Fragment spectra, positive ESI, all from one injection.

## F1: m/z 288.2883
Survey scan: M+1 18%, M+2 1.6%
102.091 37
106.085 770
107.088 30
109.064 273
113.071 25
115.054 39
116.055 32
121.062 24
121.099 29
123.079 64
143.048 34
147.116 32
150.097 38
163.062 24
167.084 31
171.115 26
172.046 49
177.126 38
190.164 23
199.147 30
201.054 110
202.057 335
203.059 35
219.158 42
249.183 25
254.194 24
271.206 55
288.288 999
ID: Best ion formula, uncertain: C17H38NO2+. Confidence 0.87. RT 6.4 min. Energy setting: 20.6.
Structure candidates for C17H34O2 [M+NH4]+, most likely first: Methyl hexadecanoate, CCCCCCCCCCCCCCCC(=O)OC (0.30); FA 17:0, CCCCCCCCCCCCCCCCC(=O)O (0.11); something else (0.59)
Peak formulas, by exact mass: 102.091 C5H12NO+ (C12H26O lost); 106.085 C4H12NO2+ (C13H26 lost); 288.288 C17H38NO2+ (precursor)

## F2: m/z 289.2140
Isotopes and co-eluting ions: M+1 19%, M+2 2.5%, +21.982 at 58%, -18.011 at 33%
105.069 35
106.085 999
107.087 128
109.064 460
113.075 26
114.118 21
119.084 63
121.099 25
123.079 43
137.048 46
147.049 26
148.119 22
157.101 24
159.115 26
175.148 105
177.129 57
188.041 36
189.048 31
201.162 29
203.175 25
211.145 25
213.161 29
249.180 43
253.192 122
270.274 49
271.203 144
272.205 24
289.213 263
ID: Best ion formula, uncertain: C19H29O2+. RT 6.4 min. Energy setting: 21.

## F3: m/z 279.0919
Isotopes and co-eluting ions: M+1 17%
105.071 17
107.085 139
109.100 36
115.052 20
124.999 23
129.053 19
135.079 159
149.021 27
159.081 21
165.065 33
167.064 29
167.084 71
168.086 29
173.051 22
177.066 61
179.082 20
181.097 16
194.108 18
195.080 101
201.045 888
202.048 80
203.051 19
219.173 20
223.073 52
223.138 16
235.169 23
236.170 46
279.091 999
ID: Tentatively Triphenylphosphine oxide, O=P(c1ccccc1)(c1ccccc1)c1ccccc1 (C18H15OP, [M+H]+). Class: Benzene and substituted derivatives. Confidence 0.61. RT 6.4 min. Energy setting: 20.
Structure candidates for C18H15OP [M+H]+, most likely first: Triphenylphosphine oxide, O=P(c1ccccc1)(c1ccccc1)c1ccccc1 (0.61); something else (0.39)
Peak formulas, by exact mass: 201.045 C12H10OP+ (C6H6 lost); 279.091 C18H16OP+ (precursor)

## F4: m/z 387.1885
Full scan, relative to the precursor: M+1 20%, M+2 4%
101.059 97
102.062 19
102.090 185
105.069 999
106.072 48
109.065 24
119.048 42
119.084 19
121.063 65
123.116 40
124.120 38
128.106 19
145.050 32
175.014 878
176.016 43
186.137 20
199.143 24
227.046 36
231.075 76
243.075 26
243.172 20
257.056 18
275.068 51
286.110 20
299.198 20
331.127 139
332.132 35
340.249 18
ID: Best ion formula, uncertain: C21H27N2O5+. This scan alone may not settle the call. Confidence 0.73. RT 6.4 min. Energy setting: 29.
Structure candidates for C21H26N2O5 [M+H]+, most likely first: COc1cc(C(=O)N(CCCC(=O)O)C(=O)C(C)C(C)C)c2ccccc2n1 (0.12); something else (0.88)
Peak formulas, by exact mass: 101.059 C5H9O2+; 102.090 C5H12NO+; 105.069 C8H9+; 119.048 C8H7O+; 123.116 C9H15+; 231.075 C12H11N2O3+ (C9H16O2 lost); 331.127 C17H19N2O5+ (C4H8 lost)

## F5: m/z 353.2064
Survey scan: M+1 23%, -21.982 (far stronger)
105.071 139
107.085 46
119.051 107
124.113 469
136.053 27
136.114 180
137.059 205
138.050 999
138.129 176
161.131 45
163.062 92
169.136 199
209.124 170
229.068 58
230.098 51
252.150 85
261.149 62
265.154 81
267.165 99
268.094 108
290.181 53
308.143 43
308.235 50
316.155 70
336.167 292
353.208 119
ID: The ion is C21H30NaO3+. This ion alone may not settle the call. Some main peaks are unassigned, so the spectrum may be mixed. RT 6.5 min. Energy setting: 26.

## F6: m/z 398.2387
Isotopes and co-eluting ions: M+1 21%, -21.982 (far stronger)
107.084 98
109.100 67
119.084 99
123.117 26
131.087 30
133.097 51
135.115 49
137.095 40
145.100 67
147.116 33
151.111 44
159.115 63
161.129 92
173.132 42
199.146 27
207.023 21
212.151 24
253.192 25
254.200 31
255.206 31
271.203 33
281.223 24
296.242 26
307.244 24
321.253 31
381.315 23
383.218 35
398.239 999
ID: Tentatively CC(C)(C)C(=O)Nc1cc(NC(=O)C(C)(C)C)cc(NC(=O)C(C)(C)C)c1 (C21H33N3O3, [M+Na]+). Class: Benzene and substituted derivatives. This ion alone may not settle the call. Confidence 0.61. RT 6.5 min. Energy setting: 29.
Peak formulas, by exact mass: 107.084 C8H11+; 109.100 C8H13+; 119.084 C9H11+; 135.115 C10H15+; 137.095 C9H13O+; 145.100 C11H13+; 147.116 C11H15+; 151.111 C10H15O+; 159.115 C12H15+; 173.132 C13H17+; 199.146 C15H19+ (C6H14N3NaO3 lost); 271.203 C19H27O+ (C2H6N3NaO2 lost); 321.253 C19H33N2O2+ (C2NNaO lost); 398.239 C21H33N3NaO3+ (precursor)

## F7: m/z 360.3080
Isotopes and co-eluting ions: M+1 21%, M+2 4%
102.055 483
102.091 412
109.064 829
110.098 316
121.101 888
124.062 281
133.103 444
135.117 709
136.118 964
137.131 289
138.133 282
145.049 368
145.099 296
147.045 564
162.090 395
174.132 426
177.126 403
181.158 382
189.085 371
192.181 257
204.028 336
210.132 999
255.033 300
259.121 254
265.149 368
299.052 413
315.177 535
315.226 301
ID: Fragments with one fitting formula: 137.131 C10H17+, 135.117 C10H15+, 121.101 C9H13+, 102.091 C5H12NO+, 102.055 C4H8NO2+. Formula: undetermined. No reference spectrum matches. RT 6.5 min. Energy setting: 26.

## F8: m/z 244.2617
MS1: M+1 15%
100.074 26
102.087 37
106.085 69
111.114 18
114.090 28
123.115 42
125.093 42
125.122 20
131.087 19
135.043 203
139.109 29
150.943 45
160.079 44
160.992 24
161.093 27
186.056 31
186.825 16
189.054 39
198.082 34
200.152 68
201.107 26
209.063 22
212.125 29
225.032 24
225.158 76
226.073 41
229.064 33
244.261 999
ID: Formula: undetermined. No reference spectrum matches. RT 6.6 min. Energy setting: 17.

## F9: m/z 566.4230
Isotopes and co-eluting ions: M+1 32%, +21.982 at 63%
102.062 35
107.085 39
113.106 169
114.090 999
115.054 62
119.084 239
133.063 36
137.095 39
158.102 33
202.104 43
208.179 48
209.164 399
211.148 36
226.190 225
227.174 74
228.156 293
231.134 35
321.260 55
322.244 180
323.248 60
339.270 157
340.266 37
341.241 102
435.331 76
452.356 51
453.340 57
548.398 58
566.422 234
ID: Fragments with one fitting formula: 119.084 C9H11+, 115.054 C9H7+, 113.106 C6H13N2+. Formula: undetermined. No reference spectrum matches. RT 6.6 min. Energy setting: 43.

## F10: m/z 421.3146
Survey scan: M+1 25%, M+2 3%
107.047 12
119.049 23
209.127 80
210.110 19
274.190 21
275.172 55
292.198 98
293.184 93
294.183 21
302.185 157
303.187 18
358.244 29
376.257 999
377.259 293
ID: Neutral losses: C2H7N to 376.257. Candidate ion formulas, none certain: C23H41N4O3+ (80% of fragment height). If right, neutral C23H40N4O3, [M+H]+. Assuming C23H41N4O3+: peaks explained: 376.257 C21H34N3O3+, 293.184 C16H25N2O3+, 292.198 C16H26N3O2+, 275.172 C16H23N2O2+, 209.127 C11H17N2O2+. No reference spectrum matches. RT 6.6 min. Energy setting: 31.

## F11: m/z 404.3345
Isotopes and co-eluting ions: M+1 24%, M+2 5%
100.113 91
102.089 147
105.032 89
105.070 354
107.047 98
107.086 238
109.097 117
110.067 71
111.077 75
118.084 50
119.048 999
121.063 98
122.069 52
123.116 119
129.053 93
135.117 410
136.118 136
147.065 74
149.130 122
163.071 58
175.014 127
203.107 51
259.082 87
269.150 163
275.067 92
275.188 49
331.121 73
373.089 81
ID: Best ion formula, uncertain: C22H46NO5+. Confidence 0.60. RT 6.6 min. Energy setting: 30.
Peak formulas, by exact mass: 105.032 C7H5O+; 105.070 C8H9+; 107.047 C7H7O+; 118.084 C5H12NO2+; 119.048 C8H7O+; 121.063 C8H9O+; 123.116 C9H15+; 129.053 C6H9O3+; 135.117 C10H15+; 147.065 C6H11O4+

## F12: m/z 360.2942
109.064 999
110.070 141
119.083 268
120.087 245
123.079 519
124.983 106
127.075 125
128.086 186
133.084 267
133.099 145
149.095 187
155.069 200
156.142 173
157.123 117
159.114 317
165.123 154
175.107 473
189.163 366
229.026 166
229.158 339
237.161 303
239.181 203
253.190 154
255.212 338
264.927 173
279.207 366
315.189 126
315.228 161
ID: Fragments with one fitting formula: 127.075 C7H11O2+, 109.064 C7H9O+. Formula: undetermined. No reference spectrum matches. RT 6.6 min. Energy setting: 26.

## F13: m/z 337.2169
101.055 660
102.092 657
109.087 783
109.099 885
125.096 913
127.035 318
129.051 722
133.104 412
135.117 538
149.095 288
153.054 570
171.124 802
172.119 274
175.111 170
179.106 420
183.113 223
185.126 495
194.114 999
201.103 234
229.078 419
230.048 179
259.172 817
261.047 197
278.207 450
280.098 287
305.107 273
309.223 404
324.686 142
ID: Neutral losses: CO to 309.223, C6H6 to 259.172. Fragments with one fitting formula: 135.117 C10H15+. Formula: undetermined. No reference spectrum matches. RT 6.7 min. Energy setting: 25.

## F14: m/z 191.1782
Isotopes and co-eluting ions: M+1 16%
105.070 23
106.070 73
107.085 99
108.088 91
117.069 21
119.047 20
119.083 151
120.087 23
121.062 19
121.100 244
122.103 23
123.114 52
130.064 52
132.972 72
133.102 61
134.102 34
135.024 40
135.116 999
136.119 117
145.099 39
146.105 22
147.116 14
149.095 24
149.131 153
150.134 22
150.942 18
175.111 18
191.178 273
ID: The ion is C14H23+. This scan alone may not settle the call. Confidence 0.98. RT 6.7 min. Energy setting: 13.
Structure candidates for C14H24O [M+H-H2O]+, most likely first: CC(C)=CC1(O)C2(C)CCC(C2)C1(C)C (0.08); 2-methyl-4-(2,6,6-trimethylcyclohexen-1-yl)but-3-en-2-ol, CC1=C(C=CC(C)(C)O)C(C)(C)CCC1 (0.04); 1,2,3,3,5,6-hexamethylbicyclo[2.2.2]oct-5-en-2-ol, CC1=C(C)C2(C)CCC1C(C)(C)C2(C)O (0.03); something else (0.85)
Peak formulas, by exact mass: 107.085 C8H11+ (C6H12 lost); 121.100 C9H13+ (C5H10 lost); 135.116 C10H15+ (C4H8 lost); 149.131 C11H17+ (C3H6 lost); 191.178 C14H23+ (precursor)

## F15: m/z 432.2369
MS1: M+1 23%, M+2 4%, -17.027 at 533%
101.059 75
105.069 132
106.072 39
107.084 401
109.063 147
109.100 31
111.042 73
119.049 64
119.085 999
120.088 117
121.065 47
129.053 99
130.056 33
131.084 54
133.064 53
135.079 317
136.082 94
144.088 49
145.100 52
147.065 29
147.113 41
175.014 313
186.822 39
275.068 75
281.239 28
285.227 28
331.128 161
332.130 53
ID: Best ion formula, uncertain: C24H34NO6+. Confidence 0.83. RT 6.7 min. Energy setting: 32.
Peak formulas, by exact mass: 101.059 C5H9O2+; 105.069 C8H9+; 107.084 C8H11+; 109.063 C7H9O+; 111.042 C6H7O2+; 119.049 C8H7O+; 119.085 C9H11+; 129.053 C6H9O3+; 131.084 C10H11+; 133.064 C9H9O+; 135.079 C9H11O+; 145.100 C11H13+

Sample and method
Organism or sample type: Homo sapiens
Acquired on: Agilent 6550 QTOF
Method: RPLC positive mode
Material: follicular fluid
This injection: sample source: Follicular fluid; fertility status: Control
Title: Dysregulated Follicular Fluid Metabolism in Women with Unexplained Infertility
